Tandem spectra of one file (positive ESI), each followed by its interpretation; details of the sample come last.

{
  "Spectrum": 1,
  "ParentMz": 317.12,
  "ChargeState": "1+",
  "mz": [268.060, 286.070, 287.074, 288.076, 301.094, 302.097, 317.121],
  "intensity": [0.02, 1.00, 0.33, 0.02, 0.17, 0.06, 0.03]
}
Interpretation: Tentative composition C17H18NO5+. The selected precursor is its M+1 isotope peak. tR 3.5 min.

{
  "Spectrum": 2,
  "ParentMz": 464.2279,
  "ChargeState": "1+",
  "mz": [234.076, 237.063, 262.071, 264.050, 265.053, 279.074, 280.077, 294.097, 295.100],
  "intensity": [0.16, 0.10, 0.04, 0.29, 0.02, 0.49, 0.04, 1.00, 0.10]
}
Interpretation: Unassigned. tR 3.5 min.

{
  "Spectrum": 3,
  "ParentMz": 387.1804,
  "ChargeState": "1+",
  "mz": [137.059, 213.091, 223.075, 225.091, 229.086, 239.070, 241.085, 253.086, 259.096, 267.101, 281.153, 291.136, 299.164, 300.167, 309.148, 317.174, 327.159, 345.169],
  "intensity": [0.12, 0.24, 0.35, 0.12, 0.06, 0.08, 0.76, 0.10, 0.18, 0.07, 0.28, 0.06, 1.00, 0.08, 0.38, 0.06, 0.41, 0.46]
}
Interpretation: Not annotated. tR 3.5 min.

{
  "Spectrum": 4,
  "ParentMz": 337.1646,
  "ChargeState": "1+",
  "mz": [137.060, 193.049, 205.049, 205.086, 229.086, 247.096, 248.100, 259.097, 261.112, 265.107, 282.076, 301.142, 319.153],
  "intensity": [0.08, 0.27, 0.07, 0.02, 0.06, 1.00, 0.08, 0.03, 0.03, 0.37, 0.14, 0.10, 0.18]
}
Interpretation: Unknown. tR 3.5 min.

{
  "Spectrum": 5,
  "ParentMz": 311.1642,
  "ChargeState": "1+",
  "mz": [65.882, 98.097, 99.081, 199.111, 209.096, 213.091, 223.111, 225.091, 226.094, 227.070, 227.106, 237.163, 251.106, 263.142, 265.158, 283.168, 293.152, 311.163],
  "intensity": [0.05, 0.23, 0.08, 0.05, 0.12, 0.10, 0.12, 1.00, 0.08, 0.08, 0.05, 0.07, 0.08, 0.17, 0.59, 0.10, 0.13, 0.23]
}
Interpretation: Low-mass fragments fit 99.081 C6H11O+, 98.097 C6H12N+. tR 3.5 min.

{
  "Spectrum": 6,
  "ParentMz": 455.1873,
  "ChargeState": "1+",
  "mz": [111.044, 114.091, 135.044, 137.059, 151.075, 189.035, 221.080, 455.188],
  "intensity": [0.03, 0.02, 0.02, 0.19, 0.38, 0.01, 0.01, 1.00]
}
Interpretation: Low-mass fragments fit 114.091 C6H12NO+, 111.044 C6H7O2+. tR 3.5 min.

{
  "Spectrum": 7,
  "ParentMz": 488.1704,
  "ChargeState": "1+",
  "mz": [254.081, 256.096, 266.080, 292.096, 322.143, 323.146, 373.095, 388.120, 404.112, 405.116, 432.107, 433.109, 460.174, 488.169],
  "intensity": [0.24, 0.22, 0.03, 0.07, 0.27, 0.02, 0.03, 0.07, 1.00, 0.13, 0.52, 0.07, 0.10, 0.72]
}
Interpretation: Unknown. tR 3.5 min.

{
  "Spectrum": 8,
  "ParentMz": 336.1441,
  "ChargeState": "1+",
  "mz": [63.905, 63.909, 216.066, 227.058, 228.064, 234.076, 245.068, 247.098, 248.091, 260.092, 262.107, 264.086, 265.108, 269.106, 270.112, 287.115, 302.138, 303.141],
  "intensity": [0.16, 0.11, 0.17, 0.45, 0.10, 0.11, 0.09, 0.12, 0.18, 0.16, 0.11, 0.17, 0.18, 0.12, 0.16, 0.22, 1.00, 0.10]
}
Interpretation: Unknown. tR 3.6 min.

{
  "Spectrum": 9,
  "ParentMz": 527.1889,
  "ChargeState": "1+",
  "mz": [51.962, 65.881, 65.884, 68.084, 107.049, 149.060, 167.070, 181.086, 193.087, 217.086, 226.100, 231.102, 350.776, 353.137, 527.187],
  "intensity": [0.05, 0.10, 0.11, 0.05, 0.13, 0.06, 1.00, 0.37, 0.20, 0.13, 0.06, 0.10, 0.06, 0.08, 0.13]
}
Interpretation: Low-mass fragments fit 107.049 C7H7O+. tR 3.6 min.

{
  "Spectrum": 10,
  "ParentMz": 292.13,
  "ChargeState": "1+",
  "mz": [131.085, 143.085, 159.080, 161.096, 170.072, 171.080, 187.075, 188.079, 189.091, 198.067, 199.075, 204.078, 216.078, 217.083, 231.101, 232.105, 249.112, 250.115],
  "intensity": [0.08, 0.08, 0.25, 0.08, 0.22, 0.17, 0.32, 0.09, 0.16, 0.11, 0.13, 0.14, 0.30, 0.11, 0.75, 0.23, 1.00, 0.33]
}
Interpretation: Reads as calcium adduct ion (CaC10H24N2O5+). tR 3.6 min.

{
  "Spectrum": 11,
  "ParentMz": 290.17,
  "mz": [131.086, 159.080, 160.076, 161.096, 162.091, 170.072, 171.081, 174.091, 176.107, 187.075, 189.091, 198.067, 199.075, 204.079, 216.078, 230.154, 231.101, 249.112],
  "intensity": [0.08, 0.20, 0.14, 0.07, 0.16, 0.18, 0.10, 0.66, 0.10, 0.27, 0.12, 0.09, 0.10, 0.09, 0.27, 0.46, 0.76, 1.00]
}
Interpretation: Low-mass fragments fit 131.086 C10H11+. tR 3.6 min.

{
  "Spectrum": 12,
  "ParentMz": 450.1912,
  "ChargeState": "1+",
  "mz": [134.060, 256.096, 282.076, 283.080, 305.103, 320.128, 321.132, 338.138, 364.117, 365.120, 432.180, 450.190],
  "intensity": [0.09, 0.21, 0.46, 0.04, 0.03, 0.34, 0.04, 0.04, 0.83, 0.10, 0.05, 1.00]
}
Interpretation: Unknown. tR 3.6 min.

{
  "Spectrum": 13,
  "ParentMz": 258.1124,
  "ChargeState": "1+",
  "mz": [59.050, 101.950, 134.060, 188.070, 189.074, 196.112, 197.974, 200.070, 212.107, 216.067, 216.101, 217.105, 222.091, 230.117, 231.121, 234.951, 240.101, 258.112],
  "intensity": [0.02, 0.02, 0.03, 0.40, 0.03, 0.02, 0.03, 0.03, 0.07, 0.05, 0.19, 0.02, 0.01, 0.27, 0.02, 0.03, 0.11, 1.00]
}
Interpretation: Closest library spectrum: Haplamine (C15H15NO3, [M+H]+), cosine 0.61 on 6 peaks; too weak to name it. tR 3.6 min.

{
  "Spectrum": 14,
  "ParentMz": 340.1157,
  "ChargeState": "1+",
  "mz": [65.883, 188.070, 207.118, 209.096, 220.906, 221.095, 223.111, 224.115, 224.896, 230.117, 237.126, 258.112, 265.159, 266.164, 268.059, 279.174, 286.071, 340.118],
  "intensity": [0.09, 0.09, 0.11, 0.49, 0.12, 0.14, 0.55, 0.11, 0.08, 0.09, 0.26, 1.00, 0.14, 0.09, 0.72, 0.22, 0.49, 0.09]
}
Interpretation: Not annotated. tR 3.7 min.

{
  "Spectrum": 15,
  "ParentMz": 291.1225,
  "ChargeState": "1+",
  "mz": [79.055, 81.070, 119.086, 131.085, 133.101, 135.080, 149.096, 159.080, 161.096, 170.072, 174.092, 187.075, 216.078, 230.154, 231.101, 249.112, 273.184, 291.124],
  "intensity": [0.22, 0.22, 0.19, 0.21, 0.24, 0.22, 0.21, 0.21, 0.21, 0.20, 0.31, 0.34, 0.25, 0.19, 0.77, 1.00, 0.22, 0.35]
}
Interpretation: Low-mass fragments fit 135.080 C9H11O+, 133.101 C10H13+, 131.085 C10H11+, 119.086 C9H11+, 81.070 C6H9+, 79.055 C6H7+. tR 3.7 min.

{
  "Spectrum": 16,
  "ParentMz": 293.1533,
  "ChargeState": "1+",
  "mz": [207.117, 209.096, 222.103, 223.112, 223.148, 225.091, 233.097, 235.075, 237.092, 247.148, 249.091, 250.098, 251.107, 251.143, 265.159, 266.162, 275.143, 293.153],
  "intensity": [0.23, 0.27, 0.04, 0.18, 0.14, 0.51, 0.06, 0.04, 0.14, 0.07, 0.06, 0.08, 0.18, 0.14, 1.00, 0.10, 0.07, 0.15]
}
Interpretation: Unknown. tR 3.7 min.

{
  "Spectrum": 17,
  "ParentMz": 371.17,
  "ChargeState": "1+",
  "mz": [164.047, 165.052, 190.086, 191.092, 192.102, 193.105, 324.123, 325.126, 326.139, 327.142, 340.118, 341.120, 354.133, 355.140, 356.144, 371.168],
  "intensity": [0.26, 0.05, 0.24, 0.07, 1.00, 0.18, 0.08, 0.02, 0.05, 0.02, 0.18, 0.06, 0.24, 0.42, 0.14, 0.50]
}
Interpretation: Tentative composition C21H24NO5+. The selected precursor is its M+1 isotope peak. tR 3.8 min.

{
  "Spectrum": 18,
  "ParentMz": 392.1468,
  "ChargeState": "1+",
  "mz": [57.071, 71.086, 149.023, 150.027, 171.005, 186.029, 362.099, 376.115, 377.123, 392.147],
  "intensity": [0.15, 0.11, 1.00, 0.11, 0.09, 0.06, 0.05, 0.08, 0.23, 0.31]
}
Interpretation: Low-mass fragments fit 71.086 C5H11+, 57.071 C4H9+. tR 3.8 min.

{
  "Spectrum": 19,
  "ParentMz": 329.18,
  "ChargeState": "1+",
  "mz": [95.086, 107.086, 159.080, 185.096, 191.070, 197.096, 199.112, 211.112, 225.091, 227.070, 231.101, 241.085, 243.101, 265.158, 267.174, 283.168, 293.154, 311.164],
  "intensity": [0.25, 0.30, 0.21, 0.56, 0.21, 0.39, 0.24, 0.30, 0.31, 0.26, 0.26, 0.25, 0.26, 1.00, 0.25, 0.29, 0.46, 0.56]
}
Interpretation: Low-mass fragments fit 107.086 C8H11+, 95.086 C7H11+. tR 3.8 min.

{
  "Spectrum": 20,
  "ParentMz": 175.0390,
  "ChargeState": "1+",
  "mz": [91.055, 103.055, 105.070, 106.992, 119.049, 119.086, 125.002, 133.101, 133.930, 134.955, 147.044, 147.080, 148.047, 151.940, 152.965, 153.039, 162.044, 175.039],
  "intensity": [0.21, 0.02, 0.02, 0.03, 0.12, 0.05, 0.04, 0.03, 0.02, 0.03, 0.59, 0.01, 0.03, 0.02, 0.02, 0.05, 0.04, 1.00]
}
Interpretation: Unknown. tR 3.9 min.

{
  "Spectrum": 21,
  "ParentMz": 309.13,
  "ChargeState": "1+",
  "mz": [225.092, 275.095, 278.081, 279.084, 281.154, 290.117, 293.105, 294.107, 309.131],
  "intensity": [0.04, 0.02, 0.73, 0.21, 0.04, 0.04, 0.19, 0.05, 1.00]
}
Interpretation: Tentative composition C19H18NO3+. The selected precursor is its M+1 isotope peak. tR 3.9 min.

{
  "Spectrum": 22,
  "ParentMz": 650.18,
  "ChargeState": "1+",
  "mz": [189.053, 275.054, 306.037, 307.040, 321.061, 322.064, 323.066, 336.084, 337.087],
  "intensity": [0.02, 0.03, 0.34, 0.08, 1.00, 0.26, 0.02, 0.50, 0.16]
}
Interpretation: Tentative composition C34H30N2NaO10+. The selected precursor is its M+1 isotope peak. tR 3.9 min.

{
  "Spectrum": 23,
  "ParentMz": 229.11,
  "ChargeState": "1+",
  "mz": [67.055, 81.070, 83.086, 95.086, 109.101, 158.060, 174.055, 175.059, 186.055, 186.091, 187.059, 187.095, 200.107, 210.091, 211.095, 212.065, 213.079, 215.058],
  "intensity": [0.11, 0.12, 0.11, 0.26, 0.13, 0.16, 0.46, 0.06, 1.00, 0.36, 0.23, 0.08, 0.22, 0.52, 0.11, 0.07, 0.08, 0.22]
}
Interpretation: Low-mass fragments fit 109.101 C8H13+, 95.086 C7H11+, 83.086 C6H11+, 81.070 C6H9+, 67.055 C5H7+. tR 3.9 min.

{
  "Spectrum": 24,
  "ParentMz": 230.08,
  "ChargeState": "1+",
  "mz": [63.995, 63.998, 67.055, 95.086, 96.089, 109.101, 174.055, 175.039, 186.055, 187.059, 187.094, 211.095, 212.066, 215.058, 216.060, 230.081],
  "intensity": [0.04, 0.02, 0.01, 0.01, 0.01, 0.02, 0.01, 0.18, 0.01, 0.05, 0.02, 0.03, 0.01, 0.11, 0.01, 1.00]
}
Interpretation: Low-mass fragments fit 95.086 C7H11+, 67.055 C5H7+. tR 3.9 min.

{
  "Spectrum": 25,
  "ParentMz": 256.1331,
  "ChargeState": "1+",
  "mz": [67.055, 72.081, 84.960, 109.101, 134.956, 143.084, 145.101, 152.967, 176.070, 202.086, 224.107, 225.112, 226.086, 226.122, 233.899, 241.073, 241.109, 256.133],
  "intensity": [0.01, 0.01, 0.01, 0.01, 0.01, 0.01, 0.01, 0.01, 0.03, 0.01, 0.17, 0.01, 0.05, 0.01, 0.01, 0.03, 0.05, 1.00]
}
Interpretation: Low-mass fragments fit 145.101 C11H13+, 72.081 C4H10N+, 67.055 C5H7+. tR 3.9 min.

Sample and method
Organism: Euphorbiaceae
Instrument: Q-Exactive Plus
Preparation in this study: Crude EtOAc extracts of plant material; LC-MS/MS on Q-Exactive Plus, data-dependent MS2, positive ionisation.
Method: Q-Exactive Plus, ddMS2, positive mode
Material: plant crude extract
Extract: ethyl acetate
Setting: New Caledonia
Data set: New Caledonian Euphorbiaceae part2
MassIVE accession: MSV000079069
